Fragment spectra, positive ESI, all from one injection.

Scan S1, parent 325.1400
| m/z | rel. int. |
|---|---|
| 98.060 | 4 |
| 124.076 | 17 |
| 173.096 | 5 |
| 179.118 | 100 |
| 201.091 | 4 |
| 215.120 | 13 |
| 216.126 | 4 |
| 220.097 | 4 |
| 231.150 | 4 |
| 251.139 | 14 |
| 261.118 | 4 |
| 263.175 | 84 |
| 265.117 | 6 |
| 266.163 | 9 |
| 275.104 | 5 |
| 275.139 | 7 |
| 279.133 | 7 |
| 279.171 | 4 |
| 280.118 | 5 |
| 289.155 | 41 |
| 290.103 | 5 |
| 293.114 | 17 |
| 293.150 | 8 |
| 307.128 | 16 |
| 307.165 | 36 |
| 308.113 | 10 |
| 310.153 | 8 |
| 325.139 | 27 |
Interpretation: Tentative composition C15H21N2O6+. A better scan would help confirm this. It comes off at 209 s.

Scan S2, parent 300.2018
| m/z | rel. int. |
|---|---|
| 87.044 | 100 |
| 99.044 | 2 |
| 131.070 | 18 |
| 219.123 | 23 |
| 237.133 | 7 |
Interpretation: Tentatively Hexaethylene glycol, OCCOCCOCCOCCOCCOCCO (C12H26O7, [M+NH4]+). It comes off at 219 s.
Ranked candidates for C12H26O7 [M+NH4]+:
  Hexaethylene glycol, OCCOCCOCCOCCOCCOCCO 61%
  other 39%
Peak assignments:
  237.133 = C10H21O6+ loss of C2H9NO
  219.123 = C10H19O5+ loss of C2H11NO2
  131.070 = C6H11O3+
  87.044 = C4H7O2+

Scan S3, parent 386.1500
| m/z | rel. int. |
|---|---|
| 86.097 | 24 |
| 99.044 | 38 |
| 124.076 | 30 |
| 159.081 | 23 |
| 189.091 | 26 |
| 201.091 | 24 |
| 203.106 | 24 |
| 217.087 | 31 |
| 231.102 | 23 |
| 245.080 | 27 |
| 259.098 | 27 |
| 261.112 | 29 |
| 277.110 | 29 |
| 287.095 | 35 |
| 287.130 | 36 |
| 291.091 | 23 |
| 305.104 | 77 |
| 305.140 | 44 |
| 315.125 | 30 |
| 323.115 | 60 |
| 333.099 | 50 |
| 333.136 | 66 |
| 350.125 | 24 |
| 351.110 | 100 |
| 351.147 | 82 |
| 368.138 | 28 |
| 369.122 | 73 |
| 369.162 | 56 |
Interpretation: Likely calcium adduct ion: CaC16H28NO7+. It comes off at 210 s.

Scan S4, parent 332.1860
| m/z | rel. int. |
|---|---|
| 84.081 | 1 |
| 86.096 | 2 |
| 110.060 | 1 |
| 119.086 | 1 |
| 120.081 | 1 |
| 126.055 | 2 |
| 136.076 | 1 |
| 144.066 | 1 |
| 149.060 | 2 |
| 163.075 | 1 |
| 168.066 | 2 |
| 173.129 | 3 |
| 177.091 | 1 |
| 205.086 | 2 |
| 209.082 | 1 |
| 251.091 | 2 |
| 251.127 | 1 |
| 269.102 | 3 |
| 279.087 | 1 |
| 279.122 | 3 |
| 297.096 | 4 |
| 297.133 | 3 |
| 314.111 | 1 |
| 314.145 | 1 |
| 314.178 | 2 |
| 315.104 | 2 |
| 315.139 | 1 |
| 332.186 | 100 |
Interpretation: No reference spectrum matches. No formula scored well. Low-mass fragments fit 173.129 C8H17N2O2+, 168.066 C8H10NO3+, 144.066 C6H10NO3+, 136.076 C8H10NO+, 126.055 C6H8NO2+, 120.081 C8H10N+, 119.086 C9H11+, 110.060 C6H8NO+, 86.096 C5H12N+, 84.081 C5H10N+. Possible markers: 136.076 (tyrosine immonium), 120.081 (phenylalanine immonium), 86.096 (leucine or isoleucine immonium). It comes off at 210 s.

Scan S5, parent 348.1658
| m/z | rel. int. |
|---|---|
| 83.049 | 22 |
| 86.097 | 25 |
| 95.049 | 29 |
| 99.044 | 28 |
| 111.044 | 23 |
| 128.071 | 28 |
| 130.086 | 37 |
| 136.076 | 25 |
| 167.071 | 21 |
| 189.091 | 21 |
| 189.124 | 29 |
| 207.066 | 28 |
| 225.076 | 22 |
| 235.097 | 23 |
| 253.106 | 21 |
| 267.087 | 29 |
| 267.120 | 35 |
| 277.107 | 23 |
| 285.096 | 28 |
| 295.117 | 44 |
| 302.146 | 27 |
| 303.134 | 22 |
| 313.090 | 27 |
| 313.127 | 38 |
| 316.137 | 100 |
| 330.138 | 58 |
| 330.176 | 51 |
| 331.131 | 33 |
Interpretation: Composition C15H26NO8+; not identified further. A better scan would help confirm this. It comes off at 217 s.
Peak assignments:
  295.117 = C15H19O6+ loss of 2 H2O + NH3
  285.096 = C13H17O7+ loss of C2H9NO
  277.107 = C15H17O5+ loss of H9NO3
  267.087 = C13H15O6+ loss of C2H11NO2
  235.097 = C13H15O4+
  189.091 = C12H13O2+
  167.071 = C9H11O3+
  111.044 = C6H7O2+
  99.044 = C5H7O2+
  95.049 = C6H7O+
  83.049 = C5H7O+

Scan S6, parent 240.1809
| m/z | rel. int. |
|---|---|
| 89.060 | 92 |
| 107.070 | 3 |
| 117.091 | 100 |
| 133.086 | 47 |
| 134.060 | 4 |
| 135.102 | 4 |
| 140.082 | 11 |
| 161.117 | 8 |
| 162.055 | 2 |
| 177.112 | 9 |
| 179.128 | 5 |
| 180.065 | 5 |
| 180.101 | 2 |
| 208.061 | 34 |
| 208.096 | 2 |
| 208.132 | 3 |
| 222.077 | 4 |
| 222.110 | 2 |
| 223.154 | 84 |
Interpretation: Tentatively 3,6,9,12-Tetraoxatetradecan-1-ol, CCOCCOCCOCCOCCO (C10H22O5, [M+NH4]+). Likely class: Organooxygen compounds. It comes off at 212 s.
Ranked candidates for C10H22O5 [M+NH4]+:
  3,6,9,12-Tetraoxatetradecan-1-ol, CCOCCOCCOCCOCCO 68%
  other 32%
Peak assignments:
  223.154 = C10H23O5+ loss of NH3
  179.128 = C8H19O4+ loss of C2H7NO
  177.112 = C8H17O4+ loss of C2H9NO
  161.117 = C8H17O3+ loss of C2H9NO2
  135.102 = C6H15O3+
  117.091 = C6H13O2+
  89.060 = C4H9O2+

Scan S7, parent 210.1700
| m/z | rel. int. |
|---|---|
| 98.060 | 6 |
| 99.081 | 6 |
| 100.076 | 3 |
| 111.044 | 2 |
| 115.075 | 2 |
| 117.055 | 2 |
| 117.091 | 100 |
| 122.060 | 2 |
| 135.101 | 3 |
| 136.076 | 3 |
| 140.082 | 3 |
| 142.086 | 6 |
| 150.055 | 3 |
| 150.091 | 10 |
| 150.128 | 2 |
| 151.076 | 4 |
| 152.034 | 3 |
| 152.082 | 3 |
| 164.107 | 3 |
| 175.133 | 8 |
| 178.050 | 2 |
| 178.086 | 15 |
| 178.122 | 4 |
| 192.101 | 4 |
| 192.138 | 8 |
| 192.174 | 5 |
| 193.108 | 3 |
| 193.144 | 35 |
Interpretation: C9H24NO4+; most likely C9H20O4 as [M+NH4]+. No structure assigned. Likely class: Organooxygen compounds. A better scan would help confirm this. It comes off at 207 s.
Peak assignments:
  193.144 = C9H21O4+ loss of NH3
  175.133 = C9H19O3+ loss of H2O + NH3
  117.091 = C6H13O2+ loss of C3H11NO2
  99.081 = C6H11O+

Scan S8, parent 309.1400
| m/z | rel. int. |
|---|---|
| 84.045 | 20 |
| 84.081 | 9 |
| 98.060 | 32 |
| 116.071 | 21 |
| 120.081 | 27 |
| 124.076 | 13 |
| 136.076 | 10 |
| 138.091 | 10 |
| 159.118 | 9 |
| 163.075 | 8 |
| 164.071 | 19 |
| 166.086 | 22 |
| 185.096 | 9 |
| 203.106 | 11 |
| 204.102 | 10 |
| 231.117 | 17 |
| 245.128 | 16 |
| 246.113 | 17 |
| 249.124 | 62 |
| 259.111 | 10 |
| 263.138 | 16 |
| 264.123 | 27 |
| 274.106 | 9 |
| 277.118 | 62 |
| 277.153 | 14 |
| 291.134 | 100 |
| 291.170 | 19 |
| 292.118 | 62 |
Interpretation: Likely metal adduct ion. It comes off at 210 s.

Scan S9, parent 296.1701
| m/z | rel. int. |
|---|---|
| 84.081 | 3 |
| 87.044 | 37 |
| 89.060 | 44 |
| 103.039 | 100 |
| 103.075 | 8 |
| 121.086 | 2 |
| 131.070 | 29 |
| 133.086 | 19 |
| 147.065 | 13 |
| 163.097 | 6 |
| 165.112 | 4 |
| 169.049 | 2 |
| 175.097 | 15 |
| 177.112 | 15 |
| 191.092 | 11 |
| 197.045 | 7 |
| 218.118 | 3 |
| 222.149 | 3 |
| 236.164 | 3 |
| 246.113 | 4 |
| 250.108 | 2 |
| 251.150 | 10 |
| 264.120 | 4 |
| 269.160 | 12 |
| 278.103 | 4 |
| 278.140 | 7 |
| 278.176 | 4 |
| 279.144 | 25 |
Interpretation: Tentatively 1,4,7,10,13,16-hexaoxacyclooctadecan-2-one, O=C1COCCOCCOCCOCCOCCO1 (C12H22O7, [M+NH4]+). It comes off at 216 s.
Ranked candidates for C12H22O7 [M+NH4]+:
  1,4,7,10,13,16-hexaoxacyclooctadecan-2-one, O=C1COCCOCCOCCOCCOCCO1 65%
  other 35%
Peak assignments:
  279.144 = C12H23O7+ loss of NH3
  269.160 = C11H25O7+ loss of HCN
  251.150 = C11H23O6+ loss of CH3NO
  191.092 = C8H15O5+
  177.112 = C8H17O4+
  175.097 = C8H15O4+
  165.112 = C7H17O4+
  163.097 = C7H15O4+
  147.065 = C6H11O4+
  133.086 = C6H13O3+
  131.070 = C6H11O3+
  103.075 = C5H11O2+
  103.039 = C4H7O3+
  89.060 = C4H9O2+
  87.044 = C4H7O2+

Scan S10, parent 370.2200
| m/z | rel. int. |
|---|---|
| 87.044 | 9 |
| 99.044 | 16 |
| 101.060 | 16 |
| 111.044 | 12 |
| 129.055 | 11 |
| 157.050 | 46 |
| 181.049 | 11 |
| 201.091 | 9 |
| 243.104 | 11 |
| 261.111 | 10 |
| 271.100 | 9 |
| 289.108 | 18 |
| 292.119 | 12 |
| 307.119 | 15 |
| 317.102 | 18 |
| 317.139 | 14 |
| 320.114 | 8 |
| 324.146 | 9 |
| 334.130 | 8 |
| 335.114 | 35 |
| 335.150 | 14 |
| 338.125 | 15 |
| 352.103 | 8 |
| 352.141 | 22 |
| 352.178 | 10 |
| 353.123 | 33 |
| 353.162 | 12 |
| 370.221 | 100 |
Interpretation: Likely metal adduct ion. It comes off at 207 s.

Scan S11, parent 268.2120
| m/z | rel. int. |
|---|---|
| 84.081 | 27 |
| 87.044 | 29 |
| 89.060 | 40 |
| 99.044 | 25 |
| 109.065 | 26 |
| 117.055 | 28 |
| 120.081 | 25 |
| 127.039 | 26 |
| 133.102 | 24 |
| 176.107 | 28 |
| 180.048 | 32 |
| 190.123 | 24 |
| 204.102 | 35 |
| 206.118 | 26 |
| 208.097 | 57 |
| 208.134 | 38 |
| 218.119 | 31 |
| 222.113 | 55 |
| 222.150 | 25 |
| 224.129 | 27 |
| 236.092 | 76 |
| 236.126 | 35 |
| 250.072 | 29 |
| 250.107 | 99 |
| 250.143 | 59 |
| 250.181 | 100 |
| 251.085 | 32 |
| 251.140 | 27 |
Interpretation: Composition C12H30NO5+; not identified further. A better scan would help confirm this. It comes off at 213 s.

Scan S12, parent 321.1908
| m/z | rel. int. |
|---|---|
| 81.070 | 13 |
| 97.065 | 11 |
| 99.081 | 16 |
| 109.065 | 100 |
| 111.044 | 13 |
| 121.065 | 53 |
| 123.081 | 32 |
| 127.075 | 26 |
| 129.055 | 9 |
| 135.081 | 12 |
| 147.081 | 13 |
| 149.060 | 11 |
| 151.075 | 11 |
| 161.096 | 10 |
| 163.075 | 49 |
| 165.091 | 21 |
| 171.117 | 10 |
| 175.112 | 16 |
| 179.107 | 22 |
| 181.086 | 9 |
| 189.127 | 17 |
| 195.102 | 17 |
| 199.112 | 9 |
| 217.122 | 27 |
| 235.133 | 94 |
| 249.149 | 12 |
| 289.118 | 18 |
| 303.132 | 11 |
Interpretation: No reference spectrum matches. Tentative formulas, best first: C15H29O7+ 0.60. Top candidate: [M+H]+ of C15H28O7. If C15H29O7+: peaks explained: 249.149 C15H21O3+, 235.133 C14H19O3+, 217.122 C14H17O2+, 189.127 C13H17O+, 175.112 C12H15O+, 171.117 C13H15+, 165.091 C10H13O2+, 163.075 C10H11O2+, 161.096 C11H13O+, 151.075 C9H11O2+, 149.060 C9H9O2+, 147.081 C10H11O+, 135.081 C9H11O+, 129.055 C6H9O3+, 127.075 C7H11O2+, 123.081 C8H11O+, 121.065 C8H9O+, 111.044 C6H7O2+, 109.065 C7H9O+, 99.081 C6H11O+, 97.065 C6H9O+, 81.070 C6H9+. It comes off at 208 s.

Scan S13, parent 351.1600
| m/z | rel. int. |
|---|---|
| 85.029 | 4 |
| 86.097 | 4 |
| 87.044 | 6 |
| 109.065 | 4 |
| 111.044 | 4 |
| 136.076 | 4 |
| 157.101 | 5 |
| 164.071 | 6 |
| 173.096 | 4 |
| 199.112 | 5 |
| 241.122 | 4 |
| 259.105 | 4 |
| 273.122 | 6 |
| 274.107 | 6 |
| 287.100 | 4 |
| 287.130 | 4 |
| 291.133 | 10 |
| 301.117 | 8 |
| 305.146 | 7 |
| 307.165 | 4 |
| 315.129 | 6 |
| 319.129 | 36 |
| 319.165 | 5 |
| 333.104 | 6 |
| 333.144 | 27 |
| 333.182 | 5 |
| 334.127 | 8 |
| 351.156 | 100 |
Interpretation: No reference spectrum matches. No formula scored well. Low-mass fragments fit 157.101 C12H13+, 136.076 C8H10NO+, 111.044 C6H7O2+, 109.065 C7H9O+, 87.044 C4H7O2+, 86.097 C5H12N+, 85.029 C4H5O2+. It comes off at 207 s.

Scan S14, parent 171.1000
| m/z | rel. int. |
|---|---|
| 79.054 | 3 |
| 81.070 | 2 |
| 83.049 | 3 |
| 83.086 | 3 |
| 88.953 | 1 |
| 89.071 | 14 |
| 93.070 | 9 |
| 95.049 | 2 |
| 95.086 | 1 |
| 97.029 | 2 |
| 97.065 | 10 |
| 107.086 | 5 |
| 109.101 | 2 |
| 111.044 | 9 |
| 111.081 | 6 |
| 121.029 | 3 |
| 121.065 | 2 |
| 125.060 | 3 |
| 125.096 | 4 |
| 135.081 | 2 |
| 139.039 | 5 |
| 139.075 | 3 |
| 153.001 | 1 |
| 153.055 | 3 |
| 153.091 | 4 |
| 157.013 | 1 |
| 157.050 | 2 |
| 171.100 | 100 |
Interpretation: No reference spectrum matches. No formula scored well. Low-mass fragments fit 153.091 C9H13O2+, 139.075 C8H11O2+, 125.096 C8H13O+, 125.060 C7H9O2+, 111.081 C7H11O+, 111.044 C6H7O2+, 109.101 C8H13+, 107.086 C8H11+, 97.065 C6H9O+, 97.029 C5H5O2+, 95.086 C7H11+, 95.049 C6H7O+, 93.070 C7H9+, 83.086 C6H11+, 83.049 C5H7O+, 81.070 C6H9+, 79.054 C6H7+. It comes off at 212 s.

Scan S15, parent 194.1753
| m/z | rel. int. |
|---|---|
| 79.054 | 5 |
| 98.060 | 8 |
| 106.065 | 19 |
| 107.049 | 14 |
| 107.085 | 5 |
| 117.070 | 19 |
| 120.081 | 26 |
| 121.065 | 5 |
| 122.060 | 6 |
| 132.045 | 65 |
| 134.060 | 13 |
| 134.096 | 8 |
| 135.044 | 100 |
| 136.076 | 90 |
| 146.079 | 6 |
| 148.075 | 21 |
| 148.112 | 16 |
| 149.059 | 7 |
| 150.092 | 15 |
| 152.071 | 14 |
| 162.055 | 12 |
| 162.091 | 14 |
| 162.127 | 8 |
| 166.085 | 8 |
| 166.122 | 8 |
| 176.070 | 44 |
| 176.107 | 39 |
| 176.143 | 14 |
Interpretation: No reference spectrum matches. No formula scored well. It comes off at 214 s.

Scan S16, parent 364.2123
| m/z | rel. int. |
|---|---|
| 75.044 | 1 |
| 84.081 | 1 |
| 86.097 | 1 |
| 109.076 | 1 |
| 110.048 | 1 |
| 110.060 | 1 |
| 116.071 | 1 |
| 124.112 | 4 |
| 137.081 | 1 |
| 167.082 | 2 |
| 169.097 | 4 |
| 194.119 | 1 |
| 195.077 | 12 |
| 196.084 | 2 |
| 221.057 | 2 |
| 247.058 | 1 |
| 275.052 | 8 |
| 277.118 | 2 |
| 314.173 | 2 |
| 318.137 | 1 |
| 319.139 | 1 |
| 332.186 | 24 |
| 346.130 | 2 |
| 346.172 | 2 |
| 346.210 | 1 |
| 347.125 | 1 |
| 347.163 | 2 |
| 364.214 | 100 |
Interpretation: C20H30NO5+; most likely C20H29NO5 as [M+H]+. No structure assigned. A better scan would help confirm this. It comes off at 207 s.
Peak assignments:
  364.214 = C20H30NO5+ (precursor)
  332.186 = C19H26NO4+ loss of CH4O
  194.119 = C11H16NO2+
  137.081 = C5H13O4+
  124.112 = C8H14N+
  116.071 = C5H10NO2+
  110.060 = C6H8NO+
  86.097 = C5H12N+
  84.081 = C5H10N+
  75.044 = C3H7O2+

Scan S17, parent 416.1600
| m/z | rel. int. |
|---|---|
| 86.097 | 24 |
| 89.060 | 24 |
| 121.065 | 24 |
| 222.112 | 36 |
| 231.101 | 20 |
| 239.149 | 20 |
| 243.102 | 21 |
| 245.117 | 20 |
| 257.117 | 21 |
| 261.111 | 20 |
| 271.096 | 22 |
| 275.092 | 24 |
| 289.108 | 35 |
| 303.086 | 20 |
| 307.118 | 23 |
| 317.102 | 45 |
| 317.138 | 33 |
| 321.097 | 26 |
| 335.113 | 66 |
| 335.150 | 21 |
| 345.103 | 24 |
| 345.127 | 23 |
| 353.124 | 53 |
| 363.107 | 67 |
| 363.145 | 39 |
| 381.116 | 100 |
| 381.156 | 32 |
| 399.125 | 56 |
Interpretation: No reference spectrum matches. No formula scored well. Low-mass fragments fit 121.065 C8H9O+, 89.060 C4H9O2+, 86.097 C5H12N+. Possible markers: 89.060 (polyethylene glycol unit), 86.097 (leucine or isoleucine immonium). It comes off at 206 s.

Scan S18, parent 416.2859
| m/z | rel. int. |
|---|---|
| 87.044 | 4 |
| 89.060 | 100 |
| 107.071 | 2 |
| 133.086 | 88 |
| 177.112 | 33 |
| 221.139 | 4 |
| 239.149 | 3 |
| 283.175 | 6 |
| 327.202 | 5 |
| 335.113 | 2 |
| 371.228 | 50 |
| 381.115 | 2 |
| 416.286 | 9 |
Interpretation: C18H42NO9+; most likely C18H38O9 as [M+NH4]+. No structure assigned. It comes off at 214 s.
Ranked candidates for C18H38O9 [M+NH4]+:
  3,6,9,12,15,18,21,24-octaoxahexacosan-1-ol, CCOCCOCCOCCOCCOCCOCCOCCOCCO 41%
  other 59%
Peak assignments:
  416.286 = C18H42NO9+ (precursor)
  371.228 = C16H35O9+ loss of C2H7N
  327.202 = C14H31O8+ loss of C4H11NO
  283.175 = C12H27O7+
  221.139 = C10H21O5+
  177.112 = C8H17O4+
  133.086 = C6H13O3+
  89.060 = C4H9O2+

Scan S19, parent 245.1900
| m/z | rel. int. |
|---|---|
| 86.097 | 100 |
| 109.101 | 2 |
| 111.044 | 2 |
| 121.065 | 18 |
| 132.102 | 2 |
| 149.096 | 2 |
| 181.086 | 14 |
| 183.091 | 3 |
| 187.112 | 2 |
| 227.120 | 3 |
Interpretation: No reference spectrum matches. No formula scored well. Low-mass fragments fit 121.065 C8H9O+. It comes off at 206 s.

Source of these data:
Source given for the study: environmental samples
Acquired on: Q Exactive
Material: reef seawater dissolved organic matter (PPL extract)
Setting: coral reef, Moorea
Extract: solid-phase extraction (PPL)
Data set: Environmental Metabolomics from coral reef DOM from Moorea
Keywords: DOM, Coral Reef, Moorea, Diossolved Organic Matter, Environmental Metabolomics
